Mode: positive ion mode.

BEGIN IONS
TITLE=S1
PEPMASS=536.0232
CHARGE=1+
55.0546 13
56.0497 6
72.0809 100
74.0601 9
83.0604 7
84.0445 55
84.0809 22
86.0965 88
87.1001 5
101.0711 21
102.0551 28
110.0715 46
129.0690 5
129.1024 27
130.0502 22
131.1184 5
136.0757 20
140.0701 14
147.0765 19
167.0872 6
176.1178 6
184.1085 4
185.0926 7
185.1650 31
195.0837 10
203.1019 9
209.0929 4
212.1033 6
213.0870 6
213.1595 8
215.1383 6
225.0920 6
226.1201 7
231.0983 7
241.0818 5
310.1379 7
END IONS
Small ions: 147.0765 C5H11N2O3+, 136.0757 C8H10NO+, 131.1184 C6H15N2O+, 130.0502 C5H8NO3+, 129.1024 C6H13N2O+, 110.0715 C5H8N3+, 102.0551 C4H8NO2+, 101.0711 C4H9N2O+, 86.0965 C5H12N+, 84.0809 C5H10N+, 84.0445 C4H6NO+, 83.0604 C4H7N2+, 74.0601 C3H8NO+, 72.0809 C4H10N+, 56.0497 C3H6N+, 55.0546 C4H7+. The spectrum may be mixed. Retention 5.3 min. Energy setting: 32.

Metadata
Organism: Homo sapiens
Acquired on: Thermo Q Exactive HF-X Orbitrap
Clinical group: normal semen quality
Birth outcome: Live birth
Material: seminal plasma
This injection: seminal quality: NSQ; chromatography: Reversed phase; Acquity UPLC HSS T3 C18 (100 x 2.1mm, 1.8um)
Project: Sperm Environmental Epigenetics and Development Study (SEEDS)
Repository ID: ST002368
